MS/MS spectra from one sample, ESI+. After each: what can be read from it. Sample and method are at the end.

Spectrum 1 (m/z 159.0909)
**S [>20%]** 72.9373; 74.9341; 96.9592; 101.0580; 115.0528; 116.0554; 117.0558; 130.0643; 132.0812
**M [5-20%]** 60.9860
Best ion formula, uncertain: C10H11N2+. A better scan would help confirm this. Some main peaks are unassigned, so the spectrum may be mixed. RT = 7.5 min

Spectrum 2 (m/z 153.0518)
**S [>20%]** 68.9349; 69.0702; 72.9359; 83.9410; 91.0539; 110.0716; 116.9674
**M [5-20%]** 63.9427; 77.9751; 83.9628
Low-mass fragments fit 69.0702 C5H9+. No formula scored well. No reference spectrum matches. RT = 6.2 min

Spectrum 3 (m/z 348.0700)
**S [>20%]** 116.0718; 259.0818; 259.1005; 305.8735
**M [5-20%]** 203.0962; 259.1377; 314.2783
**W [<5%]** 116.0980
Best ion formula, uncertain: C10H15N5O7P+. A better scan would help confirm this. RT = 6.9 min

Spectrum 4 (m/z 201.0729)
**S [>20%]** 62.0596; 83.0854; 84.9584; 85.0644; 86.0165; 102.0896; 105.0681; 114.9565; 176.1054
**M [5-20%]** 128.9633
Low-mass fragments fit 62.0596 C2H8NO+. No formula scored well. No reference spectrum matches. RT = 6.5 min

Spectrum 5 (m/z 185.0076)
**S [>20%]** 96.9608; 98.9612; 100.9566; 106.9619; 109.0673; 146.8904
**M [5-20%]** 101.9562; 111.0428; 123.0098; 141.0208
Best ion formula, uncertain: C7H5O6+. Some main peaks are unassigned, so the spectrum may be mixed. RT = 6.6 min

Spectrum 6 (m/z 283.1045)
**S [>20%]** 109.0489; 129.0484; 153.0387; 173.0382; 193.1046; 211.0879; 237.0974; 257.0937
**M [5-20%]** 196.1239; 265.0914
Low-mass fragments fit 109.0489 C3H9O4+. No formula scored well. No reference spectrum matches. RT = 7.1 min

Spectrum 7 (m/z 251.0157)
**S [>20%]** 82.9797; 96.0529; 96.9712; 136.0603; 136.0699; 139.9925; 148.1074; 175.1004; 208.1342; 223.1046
No formula scored well. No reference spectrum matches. RT = 7.2 min

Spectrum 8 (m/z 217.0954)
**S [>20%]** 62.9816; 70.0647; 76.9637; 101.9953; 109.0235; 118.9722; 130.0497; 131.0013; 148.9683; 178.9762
Low-mass fragments fit 70.0647 C4H8N+. Commonly read as 70.0647 (proline immonium), though other structures fit. No formula scored well. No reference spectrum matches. RT = 6.0 min

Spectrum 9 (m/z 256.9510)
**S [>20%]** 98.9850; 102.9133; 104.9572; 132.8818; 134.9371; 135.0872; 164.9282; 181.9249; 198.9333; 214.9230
Reads as inorganic or metal-containing ion. RT = 6.2 min

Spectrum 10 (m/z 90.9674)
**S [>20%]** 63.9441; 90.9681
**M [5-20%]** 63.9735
Best ion formula, uncertain: C2H3S2+. Another ion of the same compound would help confirm this. RT = 6.0 min

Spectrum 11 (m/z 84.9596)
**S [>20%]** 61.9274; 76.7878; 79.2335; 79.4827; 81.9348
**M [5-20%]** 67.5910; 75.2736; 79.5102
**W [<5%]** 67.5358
Reads as inorganic or metal-containing ion. RT = 6.3 min

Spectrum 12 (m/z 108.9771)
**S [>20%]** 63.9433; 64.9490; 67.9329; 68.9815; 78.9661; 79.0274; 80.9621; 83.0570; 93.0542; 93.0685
Reads as inorganic or metal-containing ion. RT = 6.0 min

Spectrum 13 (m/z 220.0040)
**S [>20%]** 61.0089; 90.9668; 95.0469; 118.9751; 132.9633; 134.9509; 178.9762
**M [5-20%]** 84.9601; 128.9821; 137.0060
No formula scored well. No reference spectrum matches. RT = 6.1 min

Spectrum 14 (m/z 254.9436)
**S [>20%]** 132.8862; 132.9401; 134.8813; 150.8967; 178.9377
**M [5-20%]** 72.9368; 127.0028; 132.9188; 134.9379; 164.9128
Reads as inorganic or metal-containing ion. RT = 6.0 min

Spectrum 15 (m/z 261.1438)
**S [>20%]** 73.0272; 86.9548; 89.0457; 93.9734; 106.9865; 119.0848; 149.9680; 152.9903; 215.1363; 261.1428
Low-mass fragments fit 119.0848 C9H11+. No formula scored well. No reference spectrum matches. RT = 6.5 min

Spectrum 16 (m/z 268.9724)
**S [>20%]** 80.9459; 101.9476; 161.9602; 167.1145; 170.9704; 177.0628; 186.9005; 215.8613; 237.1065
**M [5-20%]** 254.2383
Reads as inorganic or metal-containing ion. RT = 6.4 min

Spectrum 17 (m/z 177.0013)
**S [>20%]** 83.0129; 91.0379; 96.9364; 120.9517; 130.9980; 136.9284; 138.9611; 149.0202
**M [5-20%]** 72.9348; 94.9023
No formula scored well. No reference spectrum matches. RT = 6.4 min

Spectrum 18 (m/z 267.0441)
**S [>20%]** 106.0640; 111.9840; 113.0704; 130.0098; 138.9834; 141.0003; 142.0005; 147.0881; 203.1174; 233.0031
Low-mass fragments fit 113.0704 C5H9N2O+, 106.0640 C7H8N+. No formula scored well. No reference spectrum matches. RT = 5.9 min

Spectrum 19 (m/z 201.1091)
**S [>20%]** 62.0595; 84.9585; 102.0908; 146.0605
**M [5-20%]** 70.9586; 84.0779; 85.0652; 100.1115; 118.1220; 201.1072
Low-mass fragments fit 62.0595 C2H8NO+. No formula scored well. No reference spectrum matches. RT = 7.6 min

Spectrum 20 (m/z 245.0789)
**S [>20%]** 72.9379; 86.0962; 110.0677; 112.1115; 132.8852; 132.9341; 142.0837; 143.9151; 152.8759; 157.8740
Low-mass fragments fit 112.1115 C7H14N+, 86.0962 C5H12N+. Commonly read as 86.0962 (leucine or isoleucine immonium), though other structures fit. No formula scored well. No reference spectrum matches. RT = 6.2 min

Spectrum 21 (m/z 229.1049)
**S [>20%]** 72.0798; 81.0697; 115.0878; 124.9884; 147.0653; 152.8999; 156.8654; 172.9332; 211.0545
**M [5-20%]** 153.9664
Low-mass fragments fit 81.0697 C6H9+, 72.0798 C4H10N+. No formula scored well. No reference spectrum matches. RT = 7.4 min

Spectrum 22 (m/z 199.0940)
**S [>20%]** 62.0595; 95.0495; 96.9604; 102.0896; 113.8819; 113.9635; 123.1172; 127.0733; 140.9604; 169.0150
Low-mass fragments fit 62.0595 C2H8NO+. No formula scored well. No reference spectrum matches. RT = 7.4 min

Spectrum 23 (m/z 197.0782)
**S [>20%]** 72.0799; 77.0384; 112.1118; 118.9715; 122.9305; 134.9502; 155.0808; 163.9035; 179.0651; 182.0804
Best ion formula, uncertain: C8H14NaO4+. The call may need more than this one scan. Some main peaks are unassigned, so the spectrum may be mixed. RT = 6.1 min

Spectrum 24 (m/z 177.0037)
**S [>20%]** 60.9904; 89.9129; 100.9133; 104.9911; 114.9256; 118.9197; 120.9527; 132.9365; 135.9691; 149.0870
Reads as inorganic or metal-containing ion. RT = 5.9 min

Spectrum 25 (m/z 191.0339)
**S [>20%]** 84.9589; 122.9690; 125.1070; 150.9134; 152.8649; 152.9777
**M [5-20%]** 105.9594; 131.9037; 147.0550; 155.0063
Reads as inorganic or metal-containing ion. RT = 6.6 min

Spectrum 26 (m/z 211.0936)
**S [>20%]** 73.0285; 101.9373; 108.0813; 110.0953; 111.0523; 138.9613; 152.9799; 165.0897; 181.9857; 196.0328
Low-mass fragments fit 73.0285 C3H5O2+. No formula scored well. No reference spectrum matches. RT = 7.0 min

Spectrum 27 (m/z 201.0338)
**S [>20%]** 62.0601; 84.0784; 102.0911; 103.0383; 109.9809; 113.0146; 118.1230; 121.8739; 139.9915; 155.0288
Losses from the precursor: CH2O2 to 155.0288. No formula scored well. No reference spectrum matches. RT = 7.0 min

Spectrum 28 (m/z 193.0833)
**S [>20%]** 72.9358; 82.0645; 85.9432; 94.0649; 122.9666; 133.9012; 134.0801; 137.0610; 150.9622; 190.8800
Low-mass fragments fit 82.0645 C5H8N+. No formula scored well. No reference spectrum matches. RT = 6.5 min

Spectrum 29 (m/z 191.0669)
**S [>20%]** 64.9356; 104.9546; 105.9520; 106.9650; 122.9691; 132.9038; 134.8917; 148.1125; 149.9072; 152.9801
No formula scored well. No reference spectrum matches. RT = 6.8 min

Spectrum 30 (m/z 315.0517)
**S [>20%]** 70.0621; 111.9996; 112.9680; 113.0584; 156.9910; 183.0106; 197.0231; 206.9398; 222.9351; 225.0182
Losses from the precursor: C5H8O4 to 183.0106. No formula scored well. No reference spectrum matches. RT = 7.0 min

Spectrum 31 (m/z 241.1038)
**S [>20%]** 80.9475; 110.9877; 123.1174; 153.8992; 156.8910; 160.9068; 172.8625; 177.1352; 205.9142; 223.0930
Losses from the precursor: H2O to 223.0930. No formula scored well. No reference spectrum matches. RT = 7.3 min

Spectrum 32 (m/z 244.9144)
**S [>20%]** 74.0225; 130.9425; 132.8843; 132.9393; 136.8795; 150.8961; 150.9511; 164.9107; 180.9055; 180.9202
Reads as inorganic or metal-containing ion. RT = 6.1 min

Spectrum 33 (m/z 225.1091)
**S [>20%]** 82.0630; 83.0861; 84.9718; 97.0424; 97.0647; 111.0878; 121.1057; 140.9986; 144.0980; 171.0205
Low-mass fragments fit 97.0647 C6H9O+, 83.0861 C6H11+. No formula scored well. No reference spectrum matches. RT = 7.5 min

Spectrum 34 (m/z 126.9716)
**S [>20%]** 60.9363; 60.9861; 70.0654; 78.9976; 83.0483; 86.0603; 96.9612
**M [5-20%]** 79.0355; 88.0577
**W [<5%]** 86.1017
Losses from the precursor: CH2O to 96.9612. No formula scored well. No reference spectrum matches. RT = 6.6 min

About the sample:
Species: Homo sapiens
Mass spectrometer: 6540 Q-TOF LC/MS
Preparation in this study: Intracellular metabolites extracted with cold acetonitrile/water and methanol:ACN:water; HSS T3 C18 reversed-phase UPLC, Agilent 6540 Q-TOF, positive mode, data-dependent MS/MS.
This injection: time: 16 h; material: MAIT cells (CD161+ TCR Va7.2+), intracellular extract; treatment: unstimulated control
Study: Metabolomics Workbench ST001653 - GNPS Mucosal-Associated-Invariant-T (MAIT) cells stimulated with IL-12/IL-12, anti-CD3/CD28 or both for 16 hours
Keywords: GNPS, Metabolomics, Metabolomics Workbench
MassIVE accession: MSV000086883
